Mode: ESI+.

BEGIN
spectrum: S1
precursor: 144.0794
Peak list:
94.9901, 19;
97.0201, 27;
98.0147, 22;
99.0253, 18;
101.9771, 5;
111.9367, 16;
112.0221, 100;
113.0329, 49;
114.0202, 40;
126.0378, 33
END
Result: No confident formula. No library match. Retention 1019 s.

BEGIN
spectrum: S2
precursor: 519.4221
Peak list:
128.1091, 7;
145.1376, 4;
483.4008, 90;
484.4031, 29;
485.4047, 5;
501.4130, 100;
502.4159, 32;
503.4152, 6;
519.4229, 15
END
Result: Neutral losses: H2O to 501.4130, 2 H2O to 483.4008. Fragments with one fitting formula: 128.1091 C7H14NO+. No confident formula. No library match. Retention 1038 s.

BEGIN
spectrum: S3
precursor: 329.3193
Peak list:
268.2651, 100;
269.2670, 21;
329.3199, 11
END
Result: [M+H]+ of C19H40N2O2; probably N,N-dimethyl-3-(tetradecanoylamino)propan-1-amine oxide, CCCCCCCCCCCCCC(=O)NCCC[N+](C)(C)[O-] or a near isomer. (p = 0.74). Retention 1047 s.
Peaks:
  268.2651 C17H34NO+
  329.3199 C19H41N2O2+ (precursor)
Possible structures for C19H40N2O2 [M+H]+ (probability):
  N,N-dimethyl-3-(tetradecanoylamino)propan-1-amine oxide, CCCCCCCCCCCCCC(=O)NCCC[N+](C)(C)[O-], p=74%
  other, p=26%

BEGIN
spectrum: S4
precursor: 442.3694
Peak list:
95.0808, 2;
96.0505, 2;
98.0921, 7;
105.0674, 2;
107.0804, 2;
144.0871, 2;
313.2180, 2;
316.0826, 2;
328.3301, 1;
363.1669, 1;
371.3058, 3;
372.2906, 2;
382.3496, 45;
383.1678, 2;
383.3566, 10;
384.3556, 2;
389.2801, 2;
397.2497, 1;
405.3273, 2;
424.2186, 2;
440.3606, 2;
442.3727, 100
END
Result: Neutral losses: C2H4O2 to 382.3496. Candidate ion formulas, none certain: C29H48NO2+ (score 0.28, explains 38%). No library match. Retention 1013 s.

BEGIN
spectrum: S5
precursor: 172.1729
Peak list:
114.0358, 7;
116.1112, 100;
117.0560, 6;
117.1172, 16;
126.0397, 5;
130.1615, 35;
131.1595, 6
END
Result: Neutral losses: C2H2O to 130.1615, C4H8 to 116.1112. No confident formula. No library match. Retention 1009 s.

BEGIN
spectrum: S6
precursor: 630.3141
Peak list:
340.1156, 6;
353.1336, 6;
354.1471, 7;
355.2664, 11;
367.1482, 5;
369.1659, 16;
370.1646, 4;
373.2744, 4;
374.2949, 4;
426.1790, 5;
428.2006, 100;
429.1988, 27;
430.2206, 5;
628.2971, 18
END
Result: Candidate ion formulas, none certain: C34H48NO8S+ (score 0.09, explains 100%). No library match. Retention 997 s.

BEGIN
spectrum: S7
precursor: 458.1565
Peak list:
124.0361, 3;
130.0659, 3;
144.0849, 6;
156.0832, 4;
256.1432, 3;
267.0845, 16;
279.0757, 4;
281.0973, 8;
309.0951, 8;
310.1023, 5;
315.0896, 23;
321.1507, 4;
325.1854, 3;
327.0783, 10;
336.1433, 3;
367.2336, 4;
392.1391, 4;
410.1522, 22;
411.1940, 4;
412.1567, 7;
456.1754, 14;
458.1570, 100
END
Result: Neutral losses: CH4S to 410.1522. No confident formula. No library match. Retention 1003 s.

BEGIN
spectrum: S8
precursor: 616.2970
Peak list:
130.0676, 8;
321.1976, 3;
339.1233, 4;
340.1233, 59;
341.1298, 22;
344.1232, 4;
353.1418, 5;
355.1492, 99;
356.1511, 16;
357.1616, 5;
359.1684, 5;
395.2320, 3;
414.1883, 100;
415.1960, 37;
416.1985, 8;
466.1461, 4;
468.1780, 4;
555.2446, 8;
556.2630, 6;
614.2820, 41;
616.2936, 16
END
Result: Candidate ion formulas, none certain: C33H46NO8S+ (score 0.09, explains 94%). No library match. Retention 1017 s.

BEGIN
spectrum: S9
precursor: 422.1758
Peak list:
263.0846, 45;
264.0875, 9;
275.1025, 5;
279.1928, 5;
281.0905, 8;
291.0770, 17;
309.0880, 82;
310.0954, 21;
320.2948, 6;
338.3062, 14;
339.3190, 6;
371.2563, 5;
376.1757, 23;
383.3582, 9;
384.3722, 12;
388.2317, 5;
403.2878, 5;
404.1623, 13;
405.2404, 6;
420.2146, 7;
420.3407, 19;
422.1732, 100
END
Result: Neutral losses: H2O to 404.1623. Candidate ion formulas, none certain: C21H29NO6P+ (score 0.74, explains 60%). If right, neutral C21H28NO6P, [M+H]+. If C21H29NO6P+: fragments: 404.1623 C21H27NO5P+, 309.0880 C15H18O5P+, 291.0770 C15H16O4P+, 279.1928 C17H27O3+, 275.1025 C12H20O5P+, 263.0846 C14H16O3P+. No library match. Retention 1030 s.

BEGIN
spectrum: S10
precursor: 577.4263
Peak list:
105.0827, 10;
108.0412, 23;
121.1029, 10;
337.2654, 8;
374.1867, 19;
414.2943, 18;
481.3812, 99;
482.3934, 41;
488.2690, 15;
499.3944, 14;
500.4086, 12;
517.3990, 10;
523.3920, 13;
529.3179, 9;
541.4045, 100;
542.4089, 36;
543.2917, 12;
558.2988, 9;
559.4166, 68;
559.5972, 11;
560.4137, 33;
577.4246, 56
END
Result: Neutral losses: H2O to 559.4166, 2 H2O to 541.4045, 3 H2O to 523.3920, C2H4O2 to 517.3990. Fragments with one fitting formula: 121.1029 C9H13+. Candidate ion formulas, none certain: C33H57N2O6+ (score 0.19, explains 75%). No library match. Retention 1042 s.

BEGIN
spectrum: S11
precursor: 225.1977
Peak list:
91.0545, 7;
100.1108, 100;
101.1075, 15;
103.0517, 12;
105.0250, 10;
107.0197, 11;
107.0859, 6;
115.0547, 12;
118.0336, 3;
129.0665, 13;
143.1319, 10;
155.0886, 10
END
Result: Candidate ion formulas, none certain: C13H25N2O+ (score 0.50, explains 56%). If right, neutral C13H24N2O, [M+H]+. If C13H25N2O+: peaks explained: 115.0547 C9H7+, 107.0859 C8H11+, 101.1075 C5H13N2+, 100.1108 C6H14N+, 91.0545 C7H7+. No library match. Retention 998 s.

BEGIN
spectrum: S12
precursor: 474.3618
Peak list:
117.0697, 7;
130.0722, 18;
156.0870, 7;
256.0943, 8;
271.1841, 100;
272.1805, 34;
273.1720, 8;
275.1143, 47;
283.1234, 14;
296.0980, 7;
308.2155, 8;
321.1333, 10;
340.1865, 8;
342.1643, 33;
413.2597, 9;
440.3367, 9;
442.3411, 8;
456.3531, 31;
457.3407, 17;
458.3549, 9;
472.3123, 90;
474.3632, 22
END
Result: Best ion formula, uncertain: C29H48NO4+. This ion alone may not settle the call. Much of the strong signal is not assigned to this ion. Retention 1057 s.

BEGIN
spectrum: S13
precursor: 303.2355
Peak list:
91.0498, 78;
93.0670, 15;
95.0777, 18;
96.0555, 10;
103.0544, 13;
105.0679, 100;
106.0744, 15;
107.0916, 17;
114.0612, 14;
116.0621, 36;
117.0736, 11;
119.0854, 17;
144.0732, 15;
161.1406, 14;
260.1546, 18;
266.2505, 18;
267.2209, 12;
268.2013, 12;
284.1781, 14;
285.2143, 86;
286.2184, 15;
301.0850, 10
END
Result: No confident formula. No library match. Retention 1005 s.

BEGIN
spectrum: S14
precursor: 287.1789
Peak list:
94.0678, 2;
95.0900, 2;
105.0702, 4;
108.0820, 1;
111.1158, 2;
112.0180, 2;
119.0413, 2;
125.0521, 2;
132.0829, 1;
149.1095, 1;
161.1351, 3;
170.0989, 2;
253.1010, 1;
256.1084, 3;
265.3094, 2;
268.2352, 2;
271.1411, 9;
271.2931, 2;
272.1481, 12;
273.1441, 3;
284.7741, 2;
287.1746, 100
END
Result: Fragments with one fitting formula: 111.1158 C8H15+, 108.0820 C7H10N+. No confident formula. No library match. Retention 1055 s.

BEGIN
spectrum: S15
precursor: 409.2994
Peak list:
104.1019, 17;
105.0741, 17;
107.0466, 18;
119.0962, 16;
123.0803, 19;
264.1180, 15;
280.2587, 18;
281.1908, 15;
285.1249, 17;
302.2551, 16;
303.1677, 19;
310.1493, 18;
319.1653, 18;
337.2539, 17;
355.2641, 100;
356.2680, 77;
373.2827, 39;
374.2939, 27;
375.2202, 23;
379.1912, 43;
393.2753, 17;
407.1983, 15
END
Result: Neutral losses: 3 H2O to 355.2641, C5H7NO3 to 280.2587. No confident formula. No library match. Retention 997 s.

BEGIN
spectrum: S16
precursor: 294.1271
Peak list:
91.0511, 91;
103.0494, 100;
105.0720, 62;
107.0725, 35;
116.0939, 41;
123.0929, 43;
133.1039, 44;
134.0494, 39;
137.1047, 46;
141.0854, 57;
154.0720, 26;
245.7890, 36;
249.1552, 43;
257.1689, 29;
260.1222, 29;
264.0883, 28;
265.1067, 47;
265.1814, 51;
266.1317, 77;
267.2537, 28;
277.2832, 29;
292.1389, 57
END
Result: Neutral losses: CO to 266.1317. Fragments with one fitting formula: 123.0929 C7H11N2+. Candidate ion formulas, none certain: C14H20N3O2S+ (score 0.09, explains 53%). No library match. Retention 1054 s.

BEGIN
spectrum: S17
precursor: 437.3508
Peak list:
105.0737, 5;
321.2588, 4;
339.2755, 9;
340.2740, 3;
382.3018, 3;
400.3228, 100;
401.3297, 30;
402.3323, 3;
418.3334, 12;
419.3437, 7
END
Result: Best ion formula, uncertain: C26H46NO4+. What was isolated is the M+1 isotope of that ion. (p = 0.76). Retention 1015 s.

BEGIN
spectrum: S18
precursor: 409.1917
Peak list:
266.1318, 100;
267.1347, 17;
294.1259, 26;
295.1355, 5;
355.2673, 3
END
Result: Best ion formula, uncertain: C22H25N4O4+. (p = 0.57). Retention 1053 s.
Peaks:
  266.1318 C16H16N3O+
  294.1259 C17H16N3O2+
  295.1355 C19H19O3+

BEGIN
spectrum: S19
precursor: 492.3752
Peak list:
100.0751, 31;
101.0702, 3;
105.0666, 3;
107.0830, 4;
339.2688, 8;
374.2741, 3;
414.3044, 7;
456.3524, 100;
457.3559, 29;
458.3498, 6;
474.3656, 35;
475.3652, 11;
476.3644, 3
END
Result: Ion C29H50NO5+, likely [M+H]+ of C29H49NO5; structure open. Likely class: Steroids and steroid derivatives. (p = 0.86). Retention 1056 s.
Peaks:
  100.0751 C5H10NO+
  414.3044 C26H40NO3+
  456.3524 C29H46NO3+
Possible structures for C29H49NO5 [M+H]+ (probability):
  CC(CCC(=O)NCCCCC(=O)O)C1CCC2C3CC(O)C4CC(O)CCC4(C)C3CCC12C (in silico), p=6%
  Val-UDCA, CC(C)C(NC(=O)CCC(C)C1CCC2C3C(O)CC4CC(O)CCC4(C)C3CCC12C)C(=O)O, p=4%
  other, p=90%

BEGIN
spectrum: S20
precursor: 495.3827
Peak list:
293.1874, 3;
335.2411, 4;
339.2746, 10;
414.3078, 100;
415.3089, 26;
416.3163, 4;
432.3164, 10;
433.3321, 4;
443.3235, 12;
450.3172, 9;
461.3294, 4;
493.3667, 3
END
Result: Candidate ion formulas, none certain: C28H51N2O5+ (score 0.21, explains 84%). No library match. Retention 1049 s.

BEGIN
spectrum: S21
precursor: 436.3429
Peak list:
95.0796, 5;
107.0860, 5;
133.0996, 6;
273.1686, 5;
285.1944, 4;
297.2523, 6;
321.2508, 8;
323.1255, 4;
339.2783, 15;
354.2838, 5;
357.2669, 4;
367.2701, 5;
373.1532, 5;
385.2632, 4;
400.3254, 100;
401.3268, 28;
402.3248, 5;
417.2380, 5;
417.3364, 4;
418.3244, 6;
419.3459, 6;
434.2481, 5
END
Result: Ion C26H46NO4+, likely [M+H]+ of C26H45NO4; structure open. (p = 0.84). Retention 1018 s.
Peaks:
  107.0860 C8H11+
  133.0996 C10H13+
  354.2838 C24H36NO+
  400.3254 C26H42NO2+

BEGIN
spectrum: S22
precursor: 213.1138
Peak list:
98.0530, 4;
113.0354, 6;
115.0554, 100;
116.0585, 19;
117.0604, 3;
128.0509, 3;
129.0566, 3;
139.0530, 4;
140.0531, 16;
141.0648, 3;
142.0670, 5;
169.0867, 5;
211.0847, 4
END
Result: Candidate ion formulas, none certain: C11H17O4+ (score 0.27, explains 39%); C12H13N4+ (score 0.19, explains 43%). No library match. Retention 986 s.

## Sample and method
Species: Micromonospora craterilacus
Instrument: micrOTOF-Q II
Preparation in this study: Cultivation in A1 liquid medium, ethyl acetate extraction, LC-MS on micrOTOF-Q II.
Extract: ethyl acetate
Material: culture extract
Medium: A1 liquid medium
Project: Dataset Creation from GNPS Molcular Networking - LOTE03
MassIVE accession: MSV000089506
